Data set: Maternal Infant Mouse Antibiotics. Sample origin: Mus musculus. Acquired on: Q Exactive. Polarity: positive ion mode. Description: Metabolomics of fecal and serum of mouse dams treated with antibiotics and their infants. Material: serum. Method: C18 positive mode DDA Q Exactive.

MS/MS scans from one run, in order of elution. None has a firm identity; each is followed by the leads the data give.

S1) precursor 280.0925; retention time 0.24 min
  80.9481;60
  82.9451;148
  86.0966;147 C5H12N+ (loss of C3H8NaO6P)
  96.9219;132
  104.1071;794 C5H14NO+ (loss of C3H6NaO5P)
  104.9924;49
  105.1105;46
  162.0503;31
  164.0296;58
  164.9302;140
  221.0189;999 C5H11NaO6P+ (loss of C3H9N)
  222.0223;60
  280.0924;430 C8H20NNaO6P+ (precursor)
Result: [M+Na]+ of C8H20NO6P; best candidate, uncertain: Glycero-3-phosphocholine, C[N+](C)(C)CCOP(=O)([O-])OCC(O)CO. Class: Glycerophospholipids. A better scan would help confirm this. (p = 0.52).
Possible structures for C8H20NO6P [M+Na]+ (probability): Glycero-3-phosphocholine, C[N+](C)(C)CCOP(=O)([O-])OCC(O)CO 0.52; beta-glycerylphosphocholine, C[N+](C)(C)CCOP(=O)([O-])OC(CO)CO 0.06; other 0.42

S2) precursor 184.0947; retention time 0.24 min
  58.0657;44 C3H8N+ (loss of C4H7NaO3)
  80.9481;164
  84.9599;142
  98.9867;31
  112.0759;35
  125.0211;999 C4H6NaO3+ (loss of C3H9N)
  126.0248;44
  137.0793;49
  144.9924;32
  184.0947;270 C7H15NNaO3+ (precursor)
Result: [M+Na]+ of C7H15NO3; best candidate, uncertain: Carnitine, C[N+](C)(C)CC(O)CC(=O)O. A better scan would help confirm this. (p = 0.52).
Possible structures for C7H16NO3 [M+Na]+ (probability): Carnitine, C[N+](C)(C)CC(O)CC(=O)O 0.52; other 0.48

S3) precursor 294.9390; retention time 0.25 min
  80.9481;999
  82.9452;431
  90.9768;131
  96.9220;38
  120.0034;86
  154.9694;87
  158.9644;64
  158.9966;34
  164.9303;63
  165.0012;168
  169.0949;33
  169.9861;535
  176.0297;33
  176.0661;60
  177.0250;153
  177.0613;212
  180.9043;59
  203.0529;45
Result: Likely inorganic or metal-containing ion. A better scan would help confirm this. (p = 0.78)

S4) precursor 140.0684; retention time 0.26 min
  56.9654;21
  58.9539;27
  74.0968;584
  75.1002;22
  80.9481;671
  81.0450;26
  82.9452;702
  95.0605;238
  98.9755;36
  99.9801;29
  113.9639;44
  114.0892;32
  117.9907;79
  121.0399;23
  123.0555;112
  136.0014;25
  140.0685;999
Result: Best ion formula, uncertain: C5H11NNaO2+. Possibly formed in the source. Much of the strong signal is not assigned to this ion.

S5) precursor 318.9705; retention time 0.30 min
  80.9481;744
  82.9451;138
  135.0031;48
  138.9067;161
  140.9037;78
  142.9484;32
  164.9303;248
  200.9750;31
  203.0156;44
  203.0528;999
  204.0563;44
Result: Likely inorganic or metal-containing ion. A better scan would help confirm this. (p = 0.78)

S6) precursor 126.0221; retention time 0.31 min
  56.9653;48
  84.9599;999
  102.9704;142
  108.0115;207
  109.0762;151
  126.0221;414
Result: Ion formula C2H8NO3S+; adduct and structure open. Much of the strong signal is not assigned to this ion.

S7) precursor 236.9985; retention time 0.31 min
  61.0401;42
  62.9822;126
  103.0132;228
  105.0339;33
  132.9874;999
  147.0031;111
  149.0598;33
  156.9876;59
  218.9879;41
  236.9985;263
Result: Likely inorganic or metal-containing ion. (p = 0.80)

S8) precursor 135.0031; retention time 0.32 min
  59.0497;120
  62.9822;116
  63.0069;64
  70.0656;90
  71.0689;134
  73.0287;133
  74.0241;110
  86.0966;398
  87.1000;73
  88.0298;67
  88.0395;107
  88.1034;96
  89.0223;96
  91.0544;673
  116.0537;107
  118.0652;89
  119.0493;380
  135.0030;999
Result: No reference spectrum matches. No confident formula.

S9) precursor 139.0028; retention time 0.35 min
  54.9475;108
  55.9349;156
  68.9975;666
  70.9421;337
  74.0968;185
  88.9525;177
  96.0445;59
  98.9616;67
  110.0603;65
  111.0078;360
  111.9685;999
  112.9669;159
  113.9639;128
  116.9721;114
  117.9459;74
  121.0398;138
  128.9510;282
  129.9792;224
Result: Ion formula C6H3O4+; adduct and structure open. Possibly formed in the source. Much of the strong signal is not assigned to this ion.

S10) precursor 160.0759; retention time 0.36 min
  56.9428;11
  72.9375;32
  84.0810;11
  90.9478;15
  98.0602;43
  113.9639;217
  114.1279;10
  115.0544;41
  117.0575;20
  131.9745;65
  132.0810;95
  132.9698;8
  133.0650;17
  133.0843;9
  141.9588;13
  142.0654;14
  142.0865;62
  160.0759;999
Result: Ion formula C10H10NO+; adduct and structure open.

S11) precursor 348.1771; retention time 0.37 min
  69.0703;34
  84.0446;40
  86.0966;999 C5H12N+
  87.1000;52
  102.0551;55 C4H8NO2+
  106.0500;84 C3H8NO3+
  199.0717;54 C8H11N2O4+ (loss of C6H15NO3)
  215.1394;399 C10H19N2O3+ (loss of C4H7NO4)
  216.1429;51
  217.0823;190 C8H13N2O5+ (loss of C6H13NO2)
  243.1343;286 C11H19N2O4+ (loss of C3H7NO3)
  244.1384;41
Result: Tentatively Ile-Glu-Ser, CCC(C)C(N)C(=O)NC(CCC(=O)O)C(=O)NC(CO)C(=O)O or a related isomer (C14H25N3O7, [M+H]+). Class: Polypeptides. (p = 0.58).
Possible structures for C14H25N3O7 [M+H]+ (probability): Ile-Glu-Ser, CCC(C)C(N)C(=O)NC(CCC(=O)O)C(=O)NC(CO)C(=O)O 0.58; Leu-Glu-Ser, CC(C)CC(N)C(=O)NC(CCC(=O)O)C(=O)NC(CO)C(=O)O 0.05; other 0.37

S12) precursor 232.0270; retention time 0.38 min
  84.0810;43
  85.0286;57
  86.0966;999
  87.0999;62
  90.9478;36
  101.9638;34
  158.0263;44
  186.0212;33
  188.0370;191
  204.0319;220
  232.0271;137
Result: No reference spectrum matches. No confident formula. Neutral losses: CO to 204.0319, CO2 to 188.0370. Low-mass fragments fit 85.0286 C4H5O2+.

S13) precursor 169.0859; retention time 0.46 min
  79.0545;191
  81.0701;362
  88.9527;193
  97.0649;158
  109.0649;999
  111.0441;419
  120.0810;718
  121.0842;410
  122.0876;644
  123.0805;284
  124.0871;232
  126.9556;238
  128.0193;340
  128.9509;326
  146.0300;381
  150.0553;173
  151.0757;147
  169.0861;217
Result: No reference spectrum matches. No confident formula. Neutral losses: H2O to 151.0757, CH2O2 to 123.0805, C2H4O2 to 109.0649. Low-mass fragments fit 151.0757 C9H11O2+, 124.0871 C6H10N3+, 123.0805 C8H11O+, 120.0810 C8H10N+, 111.0441 C6H7O2+, 109.0649 C7H9O+, 97.0649 C6H9O+, 81.0701 C6H9+, 79.0545 C6H7+.

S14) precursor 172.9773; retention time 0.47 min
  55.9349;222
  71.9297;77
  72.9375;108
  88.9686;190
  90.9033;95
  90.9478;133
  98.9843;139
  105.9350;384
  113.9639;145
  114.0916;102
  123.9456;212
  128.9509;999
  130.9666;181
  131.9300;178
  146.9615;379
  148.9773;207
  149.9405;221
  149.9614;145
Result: Likely inorganic or metal-containing ion. (p = 0.80)

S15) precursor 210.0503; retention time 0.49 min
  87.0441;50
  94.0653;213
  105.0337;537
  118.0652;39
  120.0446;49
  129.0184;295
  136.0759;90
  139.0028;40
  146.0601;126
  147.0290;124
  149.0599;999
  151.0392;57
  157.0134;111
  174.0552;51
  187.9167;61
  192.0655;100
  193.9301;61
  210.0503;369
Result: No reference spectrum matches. No confident formula. Low-mass fragments fit 147.0290 C5H7O5+, 129.0184 C5H5O4+.

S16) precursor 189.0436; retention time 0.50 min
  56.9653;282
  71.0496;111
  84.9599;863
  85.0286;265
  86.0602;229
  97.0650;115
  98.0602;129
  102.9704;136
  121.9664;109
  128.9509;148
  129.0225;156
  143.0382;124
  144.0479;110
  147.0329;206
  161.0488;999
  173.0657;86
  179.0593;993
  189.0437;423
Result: Likely calcium adduct ion: CaC6H13O4+. (p = 0.60)

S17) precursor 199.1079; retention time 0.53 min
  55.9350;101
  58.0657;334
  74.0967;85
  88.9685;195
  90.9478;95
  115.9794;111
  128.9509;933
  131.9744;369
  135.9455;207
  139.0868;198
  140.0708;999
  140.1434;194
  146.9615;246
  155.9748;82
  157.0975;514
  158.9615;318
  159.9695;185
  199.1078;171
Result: Ion C9H15N2O3+, likely [M+H]+ of C9H14N2O3; structure open. Much of the strong signal is not assigned to this ion.

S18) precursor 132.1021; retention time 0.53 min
  69.0702;52 C5H9+ (loss of CH5NO2)
  70.0655;227 C4H8N+ (loss of C2H6O2)
  72.0812;47 C4H10N+ (loss of C2H4O2)
  72.9375;220
  86.0602;54 C4H8NO+ (loss of C2H6O)
  86.0966;999 C5H12N+ (loss of CH2O2)
  87.0999;54
  88.0044;30
  90.0551;79 C3H8NO2+ (loss of C3H6)
  90.9034;129
  90.9478;52
  97.0077;42
  103.0544;52
  106.9921;42
  113.9638;177
  116.0707;171 C5H10NO2+ (loss of CH4)
  125.0026;47
  132.1021;47 C6H14NO2+ (precursor)
Result: Tentatively Leucine, CC(C)CC(N)C(=O)O or a related isomer (C6H13NO2, [M+H]+). Class: Carboxylic acids and derivatives. (p = 0.66).
Possible structures for C6H13NO2 [M+H]+ (probability): Leucine, CC(C)CC(N)C(=O)O 0.66; Isoleucine, CCC(C)C(N)C(=O)O 0.03; other 0.31

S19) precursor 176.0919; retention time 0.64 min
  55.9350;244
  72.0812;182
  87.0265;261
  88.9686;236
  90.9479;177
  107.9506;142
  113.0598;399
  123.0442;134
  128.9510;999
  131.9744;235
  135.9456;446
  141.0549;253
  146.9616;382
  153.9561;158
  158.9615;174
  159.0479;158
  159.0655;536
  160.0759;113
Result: Ion C7H14NO4+, likely [M+NH4]+ of C7H10O4; structure open. Much of the strong signal is not assigned to this ion.

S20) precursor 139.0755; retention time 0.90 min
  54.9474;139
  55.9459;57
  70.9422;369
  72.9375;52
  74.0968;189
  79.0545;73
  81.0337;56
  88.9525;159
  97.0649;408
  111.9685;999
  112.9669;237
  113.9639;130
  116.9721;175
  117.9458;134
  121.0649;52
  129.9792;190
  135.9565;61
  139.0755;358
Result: Best ion formula, uncertain: C8H11O2+. Much of the strong signal is not assigned to this ion.

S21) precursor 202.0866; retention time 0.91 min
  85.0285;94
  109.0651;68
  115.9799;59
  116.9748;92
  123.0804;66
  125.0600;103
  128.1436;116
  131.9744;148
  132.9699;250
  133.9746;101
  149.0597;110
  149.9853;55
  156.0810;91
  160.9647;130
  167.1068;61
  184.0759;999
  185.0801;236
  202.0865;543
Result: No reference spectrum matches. Candidate ion formulas, none certain: C12H12NO2+ (40% of fragment height). The first would be C12H11NO2 as [M+H]+. Under C12H12NO2+: fragment formulas: 184.0759 C12H10NO+, 156.0810 C11H10N+, 149.0597 C9H9O2+, 125.0600 C7H9O2+, 109.0651 C7H9O+, 85.0285 C4H5O2+. Neutral losses: H2O to 184.0759.

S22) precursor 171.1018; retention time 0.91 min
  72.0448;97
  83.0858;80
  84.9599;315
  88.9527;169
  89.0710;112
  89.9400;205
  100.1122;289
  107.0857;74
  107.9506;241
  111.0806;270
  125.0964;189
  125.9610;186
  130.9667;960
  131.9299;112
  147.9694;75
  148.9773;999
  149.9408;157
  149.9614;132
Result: Ion formula C9H15O3+; adduct and structure open. A better scan would help confirm this. Much of the strong signal is not assigned to this ion.

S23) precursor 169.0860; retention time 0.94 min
  58.0657;112
  81.0701;414 C6H9+ (loss of C3H4O3)
  88.9527;146
  89.0599;132 C4H9O2+ (loss of C5H4O)
  107.0855;151 C8H11+ (loss of CH2O3)
  109.0649;999 C7H9O+ (loss of C2H4O2)
  111.0442;418 C6H7O2+ (loss of C3H6O)
  111.0805;149 C7H11O+ (loss of C2H2O2)
  123.0807;383 C8H11O+ (loss of CH2O2)
  125.0962;165 C8H13O+ (loss of CO2)
  127.0755;190 C7H11O2+ (loss of C2H2O)
  128.0194;445
  128.9509;224
  146.0301;309
  147.0253;109
  147.9692;131
  151.0756;130 C9H11O2+ (loss of H2O)
  169.0858;131 C9H13O3+ (precursor)
Result: Ion C9H13O3+, likely [M+H]+ of C9H12O3; structure open. (p = 0.86).
Possible structures for C9H12O3 [M+H]+ (probability): 3,5-dimethyl-5-(2-oxopropyl)furan-2-one, CC(=O)CC1(C)C=C(C)C(=O)O1 0.19; 3-methyl-2-(3-oxobutyl)-2H-furan-5-one, CC(=O)CCC1OC(=O)C=C1C 0.08; CC(=O)CCC1=C(C)COC1=O (in silico) 0.07; CC(=O)CC1OC(=O)C(C)=C1C (in silico) 0.03; other 0.63

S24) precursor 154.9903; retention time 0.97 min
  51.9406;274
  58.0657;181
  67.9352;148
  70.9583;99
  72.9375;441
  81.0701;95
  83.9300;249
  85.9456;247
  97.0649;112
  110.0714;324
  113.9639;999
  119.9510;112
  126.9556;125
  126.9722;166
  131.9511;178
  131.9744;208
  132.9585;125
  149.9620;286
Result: Likely inorganic or metal-containing ion. (p = 0.80)

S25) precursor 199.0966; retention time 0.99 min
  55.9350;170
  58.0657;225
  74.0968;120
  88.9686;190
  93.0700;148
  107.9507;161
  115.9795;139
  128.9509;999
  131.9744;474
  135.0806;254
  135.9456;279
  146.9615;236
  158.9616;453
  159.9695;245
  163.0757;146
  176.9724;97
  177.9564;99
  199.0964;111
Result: Ion C10H15O4+, likely [M+H]+ of C10H14O4; structure open. Much of the strong signal is not assigned to this ion.
